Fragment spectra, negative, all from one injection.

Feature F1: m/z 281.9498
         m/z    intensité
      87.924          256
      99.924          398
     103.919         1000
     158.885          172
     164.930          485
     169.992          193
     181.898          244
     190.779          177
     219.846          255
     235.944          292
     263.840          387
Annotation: Likely inorganic or metal-containing ion. Confidence 0.65. The spectrum may be mixed. Retention 1.6 min. Energy setting: 40.

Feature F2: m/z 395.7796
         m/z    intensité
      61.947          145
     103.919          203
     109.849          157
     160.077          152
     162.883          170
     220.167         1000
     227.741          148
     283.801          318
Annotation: Likely inorganic or metal-containing ion. Confidence 0.65. The spectrum may be mixed. Retention 1.6 min. Energy setting: 40.

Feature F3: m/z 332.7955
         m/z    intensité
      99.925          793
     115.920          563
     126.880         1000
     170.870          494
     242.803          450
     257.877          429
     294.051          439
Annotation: Likely inorganic or metal-containing ion. Confidence 0.65. The spectrum may be mixed. Retention 1.6 min. Energy setting: 40.

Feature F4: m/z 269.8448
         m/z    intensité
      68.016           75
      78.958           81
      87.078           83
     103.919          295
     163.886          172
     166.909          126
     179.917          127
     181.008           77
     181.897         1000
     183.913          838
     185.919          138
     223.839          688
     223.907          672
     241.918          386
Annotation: Likely inorganic or metal-containing ion. Confidence 0.80. The spectrum may be mixed. Retention 1.6 min. Energy setting: 40.

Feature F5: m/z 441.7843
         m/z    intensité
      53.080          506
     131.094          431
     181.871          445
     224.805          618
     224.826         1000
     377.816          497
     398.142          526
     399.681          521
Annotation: Likely inorganic or metal-containing ion. Confidence 0.65. The spectrum may be mixed. Retention 1.7 min. Energy setting: 40.

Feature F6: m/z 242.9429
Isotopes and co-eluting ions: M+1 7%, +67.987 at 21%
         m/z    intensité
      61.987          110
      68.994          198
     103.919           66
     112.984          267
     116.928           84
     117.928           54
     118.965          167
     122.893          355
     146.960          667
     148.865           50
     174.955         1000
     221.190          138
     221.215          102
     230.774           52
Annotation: Likely inorganic or metal-containing ion. Confidence 0.80. Retention 1.7 min. Energy setting: 40.

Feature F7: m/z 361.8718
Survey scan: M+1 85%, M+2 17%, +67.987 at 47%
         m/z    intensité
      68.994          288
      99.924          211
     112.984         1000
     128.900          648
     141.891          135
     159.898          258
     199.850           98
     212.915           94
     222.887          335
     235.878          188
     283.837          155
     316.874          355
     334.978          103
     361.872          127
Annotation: Likely inorganic or metal-containing ion. Confidence 0.80. Retention 1.8 min. Energy setting: 40.

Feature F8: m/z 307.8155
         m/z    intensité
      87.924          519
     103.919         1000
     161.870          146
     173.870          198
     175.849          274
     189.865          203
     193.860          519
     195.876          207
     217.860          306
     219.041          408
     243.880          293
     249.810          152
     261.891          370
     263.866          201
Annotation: Likely inorganic or metal-containing ion. Confidence 0.80. The spectrum may be mixed. Retention 1.6 min. Energy setting: 40.

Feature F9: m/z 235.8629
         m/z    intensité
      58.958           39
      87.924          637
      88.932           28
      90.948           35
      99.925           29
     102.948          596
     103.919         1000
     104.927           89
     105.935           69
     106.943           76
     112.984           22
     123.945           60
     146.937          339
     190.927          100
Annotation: Likely inorganic or metal-containing ion. Confidence 0.80. Retention 1.8 min. Energy setting: 40.

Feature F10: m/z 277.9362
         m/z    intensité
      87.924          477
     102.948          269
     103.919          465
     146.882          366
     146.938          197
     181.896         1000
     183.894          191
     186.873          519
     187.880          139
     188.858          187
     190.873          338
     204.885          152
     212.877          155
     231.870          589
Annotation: Likely inorganic or metal-containing ion. Confidence 0.80. The spectrum may be mixed. Retention 1.6 min. Energy setting: 40.

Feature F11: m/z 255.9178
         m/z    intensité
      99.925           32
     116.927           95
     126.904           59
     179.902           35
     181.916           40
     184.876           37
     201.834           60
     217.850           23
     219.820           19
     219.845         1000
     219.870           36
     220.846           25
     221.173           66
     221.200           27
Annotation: Likely inorganic or metal-containing ion. Confidence 0.80. The spectrum may be mixed. Retention 1.6 min. Energy setting: 40.

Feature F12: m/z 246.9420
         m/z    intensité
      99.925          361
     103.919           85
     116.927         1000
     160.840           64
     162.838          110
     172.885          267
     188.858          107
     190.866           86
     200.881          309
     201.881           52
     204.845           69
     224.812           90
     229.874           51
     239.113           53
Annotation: Likely inorganic or metal-containing ion. Confidence 0.80. The spectrum may be mixed. Retention 1.5 min. Energy setting: 40.

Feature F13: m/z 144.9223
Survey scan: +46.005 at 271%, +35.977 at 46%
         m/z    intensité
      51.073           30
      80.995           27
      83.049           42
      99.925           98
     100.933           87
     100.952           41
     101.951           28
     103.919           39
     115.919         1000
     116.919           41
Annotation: Likely inorganic or metal-containing ion. Confidence 0.80. Retention 1.6 min. Energy setting: 40.

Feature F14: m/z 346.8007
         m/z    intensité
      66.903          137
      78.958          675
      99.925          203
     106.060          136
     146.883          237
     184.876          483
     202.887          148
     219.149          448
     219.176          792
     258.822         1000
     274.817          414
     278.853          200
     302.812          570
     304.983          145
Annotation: Likely inorganic or metal-containing ion. Confidence 0.80. The spectrum may be mixed. Retention 1.7 min. Energy setting: 40.

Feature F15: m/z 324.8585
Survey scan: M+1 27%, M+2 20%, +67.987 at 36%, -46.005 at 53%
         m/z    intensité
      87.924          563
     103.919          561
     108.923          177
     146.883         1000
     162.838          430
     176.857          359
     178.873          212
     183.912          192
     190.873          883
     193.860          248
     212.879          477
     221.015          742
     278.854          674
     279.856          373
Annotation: Likely inorganic or metal-containing ion. Confidence 0.80. Retention 1.7 min. Energy setting: 40.

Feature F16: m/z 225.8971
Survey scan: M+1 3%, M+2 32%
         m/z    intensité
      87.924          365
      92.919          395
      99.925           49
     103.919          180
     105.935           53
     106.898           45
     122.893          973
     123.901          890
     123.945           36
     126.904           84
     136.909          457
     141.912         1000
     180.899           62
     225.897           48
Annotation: Likely inorganic or metal-containing ion. Confidence 0.80. Retention 1.7 min. Energy setting: 40.

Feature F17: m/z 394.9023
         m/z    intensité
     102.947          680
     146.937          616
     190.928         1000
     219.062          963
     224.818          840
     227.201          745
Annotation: Likely inorganic or metal-containing ion. Confidence 0.65. The spectrum may be mixed. Retention 1.6 min. Energy setting: 40.

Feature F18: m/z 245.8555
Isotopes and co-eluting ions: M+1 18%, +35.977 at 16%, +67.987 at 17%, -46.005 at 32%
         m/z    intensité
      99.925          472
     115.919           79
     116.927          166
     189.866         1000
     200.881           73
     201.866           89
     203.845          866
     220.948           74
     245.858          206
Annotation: Likely inorganic or metal-containing ion. Confidence 0.80. Retention 1.5 min. Energy setting: 40.

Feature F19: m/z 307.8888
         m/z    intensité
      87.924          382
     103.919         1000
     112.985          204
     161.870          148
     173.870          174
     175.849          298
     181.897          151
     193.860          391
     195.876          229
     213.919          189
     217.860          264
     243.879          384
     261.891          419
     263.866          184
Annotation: Likely inorganic or metal-containing ion. Confidence 0.80. The spectrum may be mixed. Retention 1.8 min. Energy setting: 40.

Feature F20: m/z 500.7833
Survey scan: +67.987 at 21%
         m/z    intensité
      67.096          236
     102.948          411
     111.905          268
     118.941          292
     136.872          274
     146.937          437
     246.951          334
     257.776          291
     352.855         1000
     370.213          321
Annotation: Likely inorganic or metal-containing ion. Confidence 0.65. Retention 1.7 min. Energy setting: 40.

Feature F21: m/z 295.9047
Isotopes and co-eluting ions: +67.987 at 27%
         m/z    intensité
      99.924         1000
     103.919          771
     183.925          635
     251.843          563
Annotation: Likely inorganic or metal-containing ion. Confidence 0.65. Retention 1.7 min. Energy setting: 40.

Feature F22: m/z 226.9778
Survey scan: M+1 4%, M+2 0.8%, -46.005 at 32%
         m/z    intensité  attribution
      61.987           11
      68.995          797       CF3-
      87.924           11
      99.925           17
     112.960           15
     112.984         1000    C2F3O2-
     124.890           20
     125.898           18
     126.904           20
     130.983           19
     143.908           18
     158.977           22
     220.116           14
     220.142           38
Annotation: The ion is C4HF6O4-. This scan alone may not settle the call. Confidence 0.93. Retention 1.8 min. Energy setting: 40.

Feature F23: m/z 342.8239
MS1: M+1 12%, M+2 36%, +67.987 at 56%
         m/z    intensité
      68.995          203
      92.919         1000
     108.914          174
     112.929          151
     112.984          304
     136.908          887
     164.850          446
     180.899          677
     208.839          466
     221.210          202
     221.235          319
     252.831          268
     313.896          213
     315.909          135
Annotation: Likely inorganic or metal-containing ion. Confidence 0.80. Retention 1.8 min. Energy setting: 40.

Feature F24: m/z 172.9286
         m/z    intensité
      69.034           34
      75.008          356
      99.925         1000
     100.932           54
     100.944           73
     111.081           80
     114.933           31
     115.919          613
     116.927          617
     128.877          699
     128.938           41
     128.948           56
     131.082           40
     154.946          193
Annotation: Likely inorganic or metal-containing ion. Confidence 0.80. The spectrum may be mixed. Retention 1.6 min. Energy setting: 40.

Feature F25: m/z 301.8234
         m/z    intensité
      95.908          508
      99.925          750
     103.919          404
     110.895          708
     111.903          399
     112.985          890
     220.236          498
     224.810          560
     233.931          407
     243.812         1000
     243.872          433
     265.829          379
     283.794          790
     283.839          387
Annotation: Likely inorganic or metal-containing ion. Confidence 0.80. Retention 1.8 min. Energy setting: 40.

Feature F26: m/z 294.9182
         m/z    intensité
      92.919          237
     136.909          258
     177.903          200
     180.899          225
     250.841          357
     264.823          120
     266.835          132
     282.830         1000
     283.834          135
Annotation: Likely inorganic or metal-containing ion. Confidence 0.80. The spectrum may be mixed. Retention 1.7 min. Energy setting: 40.

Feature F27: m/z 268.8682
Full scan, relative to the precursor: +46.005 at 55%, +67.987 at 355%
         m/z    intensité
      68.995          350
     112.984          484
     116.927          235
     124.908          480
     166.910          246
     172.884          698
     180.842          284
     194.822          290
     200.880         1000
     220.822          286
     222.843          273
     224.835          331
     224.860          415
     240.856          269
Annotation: Likely inorganic or metal-containing ion. Confidence 0.65. Retention 1.8 min. Energy setting: 40.

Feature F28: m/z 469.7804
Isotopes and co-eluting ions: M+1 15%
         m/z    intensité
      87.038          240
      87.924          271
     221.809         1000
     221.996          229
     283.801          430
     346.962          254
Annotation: Likely inorganic or metal-containing ion. Confidence 0.65. Retention 1.5 min. Energy setting: 40.

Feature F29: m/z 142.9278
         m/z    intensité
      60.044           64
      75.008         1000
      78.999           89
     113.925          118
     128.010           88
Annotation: No formula scored well. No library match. The spectrum may be mixed. Retention 1.6 min. Energy setting: 40.

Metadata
Sample origin: Edwardsiella tarda
Acquired on: Agilent 6470A
Treatment: exogenous L-arginine
Strain: ATCC 15947
Time: 5 h
Material: Bacterial cells
Medium: M9 minimal medium
Sample metadata: sample source: Wild-type
Study: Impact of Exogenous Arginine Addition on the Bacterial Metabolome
